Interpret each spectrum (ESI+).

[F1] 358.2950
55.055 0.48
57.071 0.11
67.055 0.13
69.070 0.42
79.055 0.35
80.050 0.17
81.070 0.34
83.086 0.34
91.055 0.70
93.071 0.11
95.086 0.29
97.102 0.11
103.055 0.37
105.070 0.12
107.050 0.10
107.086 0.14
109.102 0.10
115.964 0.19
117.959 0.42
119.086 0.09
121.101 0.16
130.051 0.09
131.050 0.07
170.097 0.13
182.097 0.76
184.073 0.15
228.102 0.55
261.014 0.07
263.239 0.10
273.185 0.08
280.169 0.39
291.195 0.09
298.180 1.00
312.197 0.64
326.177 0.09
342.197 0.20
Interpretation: Ion formula probably C20H40NO4+. A better scan would help confirm this. Elutes at 6.7 min.
Annotated peaks: 263.239 C18H31O+ loss of C2H9NO3 | 131.050 C9H7O+ | 130.051 C5H8NO3+ | 121.101 C9H13+ | 119.086 C9H11+ | 109.102 C8H13+ | 107.086 C8H11+ | 107.050 C7H7O+ | 105.070 C8H9+ | 103.055 C8H7+ | 97.102 C7H13+ | 95.086 C7H11+ | 93.071 C7H9+ | 91.055 C7H7+ | 83.086 C6H11+ | 81.070 C6H9+ | 80.050 C5H6N+ | 79.055 C6H7+ | 69.070 C5H9+ | 67.055 C5H7+ | 57.071 C4H9+ | 55.055 C4H7+

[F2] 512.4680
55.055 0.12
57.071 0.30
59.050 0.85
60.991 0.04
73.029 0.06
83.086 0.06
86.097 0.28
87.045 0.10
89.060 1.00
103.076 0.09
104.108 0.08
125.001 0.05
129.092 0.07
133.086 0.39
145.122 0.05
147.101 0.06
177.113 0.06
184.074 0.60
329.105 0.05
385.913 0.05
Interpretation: Low-mass fragments fit 104.108 C5H14NO+, 89.060 C4H9O2+, 87.045 C4H7O2+, 86.097 C5H12N+, 83.086 C6H11+, 73.029 C3H5O2+, 59.050 C3H7O+, 57.071 C4H9+, 55.055 C4H7+. No confident formula. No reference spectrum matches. Elutes at 6.7 min.

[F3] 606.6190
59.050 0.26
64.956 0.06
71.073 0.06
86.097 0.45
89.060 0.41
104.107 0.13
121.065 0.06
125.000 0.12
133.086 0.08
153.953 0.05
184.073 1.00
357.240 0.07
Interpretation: Low-mass fragments fit 104.107 C5H14NO+, 89.060 C4H9O2+, 86.097 C5H12N+, 59.050 C3H7O+. No confident formula. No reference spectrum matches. Elutes at 6.7 min.

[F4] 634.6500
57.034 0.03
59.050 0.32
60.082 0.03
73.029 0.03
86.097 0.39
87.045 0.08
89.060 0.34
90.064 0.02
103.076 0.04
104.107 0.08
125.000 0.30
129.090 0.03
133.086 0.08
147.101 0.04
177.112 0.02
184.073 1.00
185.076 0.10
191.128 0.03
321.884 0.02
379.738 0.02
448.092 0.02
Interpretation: Low-mass fragments fit 104.107 C5H14NO+, 89.060 C4H9O2+, 87.045 C4H7O2+, 86.097 C5H12N+, 59.050 C3H7O+. No confident formula. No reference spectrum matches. Elutes at 6.7 min.

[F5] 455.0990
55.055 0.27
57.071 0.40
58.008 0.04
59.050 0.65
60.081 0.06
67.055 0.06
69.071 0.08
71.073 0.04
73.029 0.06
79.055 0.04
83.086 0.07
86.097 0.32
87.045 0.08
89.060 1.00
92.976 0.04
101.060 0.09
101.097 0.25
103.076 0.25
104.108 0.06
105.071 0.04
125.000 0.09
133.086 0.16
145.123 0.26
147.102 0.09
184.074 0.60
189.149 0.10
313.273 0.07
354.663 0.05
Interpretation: Low-mass fragments fit 104.108 C5H14NO+, 89.060 C4H9O2+, 87.045 C4H7O2+, 86.097 C5H12N+, 83.086 C6H11+, 73.029 C3H5O2+, 69.071 C5H9+, 67.055 C5H7+, 60.081 C3H10N+, 59.050 C3H7O+, 57.071 C4H9+, 55.055 C4H7+. No confident formula. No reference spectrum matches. Elutes at 6.7 min.

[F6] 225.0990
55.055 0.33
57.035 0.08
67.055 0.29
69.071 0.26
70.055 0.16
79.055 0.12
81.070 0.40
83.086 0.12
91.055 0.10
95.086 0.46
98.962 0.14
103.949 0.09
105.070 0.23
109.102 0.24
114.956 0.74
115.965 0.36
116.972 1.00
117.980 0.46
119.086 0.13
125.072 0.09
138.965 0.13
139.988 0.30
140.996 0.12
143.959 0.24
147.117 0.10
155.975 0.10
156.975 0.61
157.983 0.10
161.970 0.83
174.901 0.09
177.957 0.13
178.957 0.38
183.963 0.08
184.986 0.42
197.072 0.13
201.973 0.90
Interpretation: Reads as inorganic or metal-containing ion. A better scan would help confirm this. Elutes at 6.7 min.

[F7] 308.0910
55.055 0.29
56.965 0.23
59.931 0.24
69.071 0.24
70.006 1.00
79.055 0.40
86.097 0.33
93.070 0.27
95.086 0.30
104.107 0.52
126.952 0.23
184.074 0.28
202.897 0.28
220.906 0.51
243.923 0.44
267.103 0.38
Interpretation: Low-mass fragments fit 104.107 C5H14NO+, 95.086 C7H11+, 93.070 C7H9+, 86.097 C5H12N+, 79.055 C6H7+, 69.071 C5H9+, 55.055 C4H7+. No confident formula. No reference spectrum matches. Elutes at 6.7 min.

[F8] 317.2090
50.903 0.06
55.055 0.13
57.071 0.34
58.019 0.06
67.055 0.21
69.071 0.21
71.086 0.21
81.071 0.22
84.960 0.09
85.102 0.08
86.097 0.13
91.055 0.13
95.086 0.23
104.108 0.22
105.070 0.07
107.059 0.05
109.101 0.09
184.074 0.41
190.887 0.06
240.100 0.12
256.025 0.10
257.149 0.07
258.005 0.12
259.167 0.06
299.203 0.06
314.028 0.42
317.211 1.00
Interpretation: Low-mass fragments fit 109.101 C8H13+, 105.070 C8H9+, 104.108 C5H14NO+, 95.086 C7H11+, 91.055 C7H7+, 86.097 C5H12N+, 85.102 C6H13+, 81.071 C6H9+, 71.086 C5H11+, 69.071 C5H9+, 67.055 C5H7+, 57.071 C4H9+, 55.055 C4H7+. No confident formula. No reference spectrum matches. Elutes at 6.7 min.

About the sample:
Organism or sample type: Papio
Mass spectrometer: Q Exactive
Preparation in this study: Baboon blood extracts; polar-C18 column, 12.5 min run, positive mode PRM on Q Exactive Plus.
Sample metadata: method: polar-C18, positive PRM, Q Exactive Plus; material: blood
Study: Massive UTEP BB Pos PRM 04192019
